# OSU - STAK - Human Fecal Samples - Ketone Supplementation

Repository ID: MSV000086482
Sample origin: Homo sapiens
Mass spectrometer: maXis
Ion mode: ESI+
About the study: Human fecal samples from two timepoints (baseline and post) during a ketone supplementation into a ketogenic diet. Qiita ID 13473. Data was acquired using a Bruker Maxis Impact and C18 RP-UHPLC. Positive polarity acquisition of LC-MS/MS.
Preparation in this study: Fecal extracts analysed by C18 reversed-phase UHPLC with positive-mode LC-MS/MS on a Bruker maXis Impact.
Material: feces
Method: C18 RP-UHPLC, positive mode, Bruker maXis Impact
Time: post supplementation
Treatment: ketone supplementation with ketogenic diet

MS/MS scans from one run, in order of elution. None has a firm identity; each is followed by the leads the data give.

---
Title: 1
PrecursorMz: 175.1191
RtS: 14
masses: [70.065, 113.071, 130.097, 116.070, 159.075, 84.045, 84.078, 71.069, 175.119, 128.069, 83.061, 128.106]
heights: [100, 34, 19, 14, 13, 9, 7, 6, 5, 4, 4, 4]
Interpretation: Likely Arginine, NC(N)=NCCCC(N)C(=O)O (C6H14N4O2, [M+H]+). Likely class: Carboxylic acids and derivatives.
Structure candidates for C6H14N4O2 [M+H]+, most likely first: 0.83 Arginine, NC(N)=NCCCC(N)C(=O)O; 0.17 none of these
Peak formulas, by exact mass: 175.119: C6H15N4O2+ (precursor); 130.097: C5H12N3O+ loss of CH3NO; 116.070: C5H10NO2+ (piece *CCCC(N)C(=O)O); 113.071: C5H9N2O+ loss of CH6N2O; 84.045: C4H6NO+ loss of C2H9N3O; 70.065: C4H8N+

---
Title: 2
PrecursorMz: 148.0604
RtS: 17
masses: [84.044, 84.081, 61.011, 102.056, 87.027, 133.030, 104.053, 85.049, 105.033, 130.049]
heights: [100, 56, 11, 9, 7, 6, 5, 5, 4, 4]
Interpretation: C5H9NO4, seen as [M+H]+; assigned to glutamic acid, NC(CCC(=O)O)C(=O)O. Likely class: Carboxylic acids and derivatives. This scan alone may not settle the call.
Structure candidates for C5H9NO4 [M+H]+, most likely first: 0.92 glutamic acid, NC(CCC(=O)O)C(=O)O; 0.08 none of these
Peak formulas, by exact mass: 130.049: C5H8NO3+ loss of H2O; 84.044: C4H6NO+ loss of CH2O2 + H2O

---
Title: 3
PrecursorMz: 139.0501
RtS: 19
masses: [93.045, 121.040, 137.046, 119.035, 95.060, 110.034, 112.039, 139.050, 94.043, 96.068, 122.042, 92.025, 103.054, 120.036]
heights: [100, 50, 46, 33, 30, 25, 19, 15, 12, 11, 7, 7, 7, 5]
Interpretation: Likely Urocanic acid, O=C(O)C=Cc1cnc[nH]1 (C6H6N2O2, [M+H]+). Likely class: Azoles.
Structure candidates for C6H6N2O2 [M+H]+, most likely first: 0.83 Urocanic acid, O=C(O)C=Cc1cnc[nH]1; 0.06 2-(1H-pyrimidin-6-ylidene)acetic acid, O=C(O)C=C1C=CN=CN1; 0.11 none of these
Peak formulas, by exact mass: 121.040: C6H5N2O+ loss of H2O; 112.039: C5H6NO2+ loss of HCN; 95.060: C5H7N2+ loss of CO2; 93.045: C5H5N2+ loss of CH2O2

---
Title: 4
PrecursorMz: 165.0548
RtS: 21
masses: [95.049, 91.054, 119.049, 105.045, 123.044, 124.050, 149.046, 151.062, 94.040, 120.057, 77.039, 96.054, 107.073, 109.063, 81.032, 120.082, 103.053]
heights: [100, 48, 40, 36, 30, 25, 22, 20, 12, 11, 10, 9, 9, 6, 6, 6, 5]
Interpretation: Composition C9H9O3+; not identified further. This scan alone may not settle the call.
Peak formulas, by exact mass: 123.044: C7H7O2+ loss of C2H2O; 120.057: C8H8O+•; 119.049: C8H7O+ loss of CH2O2; 103.053: C8H7+ loss of CH2O3; 95.049: C6H7O+ loss of C3H2O2; 91.054: C7H7+ loss of C2H2O3; 77.039: C6H5+ loss of C3H4O3

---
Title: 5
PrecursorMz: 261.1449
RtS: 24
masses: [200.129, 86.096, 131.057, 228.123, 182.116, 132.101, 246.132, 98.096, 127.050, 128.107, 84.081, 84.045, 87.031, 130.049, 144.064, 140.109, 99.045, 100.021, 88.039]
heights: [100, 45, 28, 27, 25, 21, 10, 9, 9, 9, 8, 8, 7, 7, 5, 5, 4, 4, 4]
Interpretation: Tentative composition C11H21N2O5+.
Peak formulas, by exact mass: 200.129: C10H18NO3+ loss of CH3NO2; 132.101: C6H14NO2+; 130.049: C5H8NO3+; 128.107: C7H14NO+; 127.050: C5H7N2O2+; 99.045: C5H7O2+; 98.096: C6H12N+; 88.039: C3H6NO2+; 86.096: C5H12N+; 84.081: C5H10N+; 84.045: C4H6NO+

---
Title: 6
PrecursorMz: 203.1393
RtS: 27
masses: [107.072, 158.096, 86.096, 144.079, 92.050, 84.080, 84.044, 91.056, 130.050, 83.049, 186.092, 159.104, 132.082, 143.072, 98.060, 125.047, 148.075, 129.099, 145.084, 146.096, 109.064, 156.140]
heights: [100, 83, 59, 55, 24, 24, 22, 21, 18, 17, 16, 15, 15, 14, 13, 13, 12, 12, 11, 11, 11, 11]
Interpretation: Composition C9H19N2O3+; not identified further. This scan alone may not settle the call.
Peak formulas, by exact mass: 132.082: C9H10N+ loss of H9NO3; 130.050: C5H8NO3+ loss of C4H11N; 125.047: C6H7NO2+•; 109.064: C7H9O+ loss of C2H10N2O2; 107.072: C7H9N+•; 98.060: C5H8NO+; 92.050: C6H6N+; 86.096: C5H12N+; 84.080: C5H10N+; 84.044: C4H6NO+; 83.049: C5H7O+

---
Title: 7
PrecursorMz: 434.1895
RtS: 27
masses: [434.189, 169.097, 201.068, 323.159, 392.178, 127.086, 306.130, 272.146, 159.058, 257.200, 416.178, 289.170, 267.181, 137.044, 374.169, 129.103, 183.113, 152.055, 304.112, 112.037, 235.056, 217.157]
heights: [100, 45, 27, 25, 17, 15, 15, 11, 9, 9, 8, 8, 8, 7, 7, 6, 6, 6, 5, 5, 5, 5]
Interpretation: Ion C17H32N5O4S2+, likely [M+H]+ of C17H31N5O4S2; structure open.
Peak formulas, by exact mass: 434.189: C17H32N5O4S2+ (precursor); 416.178: C17H30N5O3S2+ loss of H2O; 392.178: C15H30N5O3S2+ loss of C2H2O; 306.130: C12H24N3O2S2+; 267.181: C13H23N4O2+; 217.157: C13H19N3+•; 201.068: C8H13N2O2S+; 183.113: C9H15N2O2+; 169.097: C8H13N2O2+; 159.058: C6H11N2OS+; 152.055: C5H14NS2+; 137.044: C5H13S2+; 127.086: C6H11N2O+

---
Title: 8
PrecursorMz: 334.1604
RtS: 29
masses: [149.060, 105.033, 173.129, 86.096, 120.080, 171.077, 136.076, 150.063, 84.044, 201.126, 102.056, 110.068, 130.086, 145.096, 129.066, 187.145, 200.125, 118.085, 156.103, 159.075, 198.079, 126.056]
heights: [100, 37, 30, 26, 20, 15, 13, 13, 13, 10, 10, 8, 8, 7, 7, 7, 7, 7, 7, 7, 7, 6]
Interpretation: Low-mass fragments fit 171.077 C7H11N2O3+, 136.076 C8H10NO+, 129.066 C5H9N2O2+, 86.096 C5H12N+, 84.044 C4H6NO+. Commonly read as 86.096 (leucine or isoleucine immonium), though other structures fit. No formula scored well. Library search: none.

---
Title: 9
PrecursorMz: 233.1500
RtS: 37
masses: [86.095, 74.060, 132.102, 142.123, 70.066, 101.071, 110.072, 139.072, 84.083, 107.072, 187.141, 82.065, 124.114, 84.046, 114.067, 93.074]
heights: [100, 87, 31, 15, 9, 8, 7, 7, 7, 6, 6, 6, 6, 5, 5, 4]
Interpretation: [M+H]+ of C10H20N2O4; a weak lead is Threonylleucine, CC(C)CC(NC(=O)C(N)C(C)O)C(=O)O or something close to it. Likely class: Carboxylic acids and derivatives.
Structure candidates for C10H20N2O4 [M+H]+, most likely first: 0.49 Threonylleucine, CC(C)CC(NC(=O)C(N)C(C)O)C(=O)O; 0.07 Thr-Ile, CCC(C)C(NC(=O)C(N)C(C)O)C(=O)O; 0.44 none of these
Peak formulas, by exact mass: 142.123: C8H16NO+ loss of C2H5NO3; 139.072: C3H11N2O4+ loss of C7H10; 132.102: C6H14NO2+; 101.071: C4H9N2O+; 86.095: C5H12N+; 82.065: C5H8N+; 74.060: C3H8NO+; 70.066: C4H8N+

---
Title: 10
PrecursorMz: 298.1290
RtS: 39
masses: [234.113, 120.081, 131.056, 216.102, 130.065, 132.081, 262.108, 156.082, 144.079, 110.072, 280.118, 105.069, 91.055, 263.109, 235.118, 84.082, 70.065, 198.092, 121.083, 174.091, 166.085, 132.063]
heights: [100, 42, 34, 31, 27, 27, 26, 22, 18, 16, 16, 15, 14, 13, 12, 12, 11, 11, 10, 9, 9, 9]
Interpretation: Ion C14H20NO6+, likely [M+H]+ of C14H19NO6; structure open.

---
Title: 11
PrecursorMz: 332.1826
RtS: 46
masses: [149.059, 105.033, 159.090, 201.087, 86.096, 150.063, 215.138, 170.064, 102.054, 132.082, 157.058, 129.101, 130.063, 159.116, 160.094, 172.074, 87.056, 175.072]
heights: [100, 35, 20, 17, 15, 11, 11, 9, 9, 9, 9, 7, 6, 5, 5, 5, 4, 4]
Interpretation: Low-mass fragments fit 159.116 C12H15+, 86.096 C5H12N+. Commonly read as 86.096 (leucine or isoleucine immonium), though other structures fit. No formula scored well. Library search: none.

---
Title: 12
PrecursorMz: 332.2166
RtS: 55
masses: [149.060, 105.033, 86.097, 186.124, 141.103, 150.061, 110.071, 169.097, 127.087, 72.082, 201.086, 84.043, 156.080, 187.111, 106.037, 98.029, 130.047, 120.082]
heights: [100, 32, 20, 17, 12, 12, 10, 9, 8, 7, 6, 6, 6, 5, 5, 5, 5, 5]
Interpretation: Low-mass fragments fit 156.080 C11H10N+, 127.087 C6H11N2O+, 110.071 C5H8N3+, 86.097 C5H12N+. Commonly read as 86.097 (leucine or isoleucine immonium), though other structures fit. No formula scored well. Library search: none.

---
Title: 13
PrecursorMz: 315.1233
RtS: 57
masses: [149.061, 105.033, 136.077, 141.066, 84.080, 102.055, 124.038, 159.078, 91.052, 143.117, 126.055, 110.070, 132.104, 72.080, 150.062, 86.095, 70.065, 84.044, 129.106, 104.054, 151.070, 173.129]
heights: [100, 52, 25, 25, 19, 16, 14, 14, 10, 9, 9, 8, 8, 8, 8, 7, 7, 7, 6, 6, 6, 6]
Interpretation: Low-mass fragments fit 126.055 C6H8NO2+, 102.055 C4H8NO2+, 84.080 C5H10N+, 84.044 C4H6NO+, 72.080 C4H10N+, 70.065 C4H8N+. Commonly read as 84.080 (lysine or pipecolate immonium), though other structures fit. No formula scored well. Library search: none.

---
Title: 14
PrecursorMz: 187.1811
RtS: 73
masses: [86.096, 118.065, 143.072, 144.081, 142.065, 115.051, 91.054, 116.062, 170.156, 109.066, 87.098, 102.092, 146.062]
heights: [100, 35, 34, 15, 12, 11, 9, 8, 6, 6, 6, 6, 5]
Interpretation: Ion C10H23N2O+, likely [M+H]+ of C10H22N2O; structure open. Much of the strong signal is not assigned to this ion.

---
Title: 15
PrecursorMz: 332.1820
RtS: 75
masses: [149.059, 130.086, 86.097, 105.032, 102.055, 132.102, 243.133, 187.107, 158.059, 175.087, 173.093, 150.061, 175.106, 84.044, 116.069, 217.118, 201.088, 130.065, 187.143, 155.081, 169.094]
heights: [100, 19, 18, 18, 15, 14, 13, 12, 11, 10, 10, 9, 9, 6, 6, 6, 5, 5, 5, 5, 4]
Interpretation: Ion C14H26N3O6+, likely [M+H]+ of C14H25N3O6; structure open.
Peak formulas, by exact mass: 243.133: C11H19N2O4+ loss of C3H7NO2; 217.118: C9H17N2O4+; 201.088: C8H13N2O4+; 187.107: C8H15N2O3+; 175.087: C10H11N2O+; 155.081: C7H11N2O2+; 149.059: C9H9O2+; 132.102: C6H14NO2+; 130.086: C6H12NO2+; 130.065: C9H8N+; 105.032: C5H3N3+•; 102.055: C4H8NO2+; 86.097: C5H12N+; 84.044: C4H6NO+
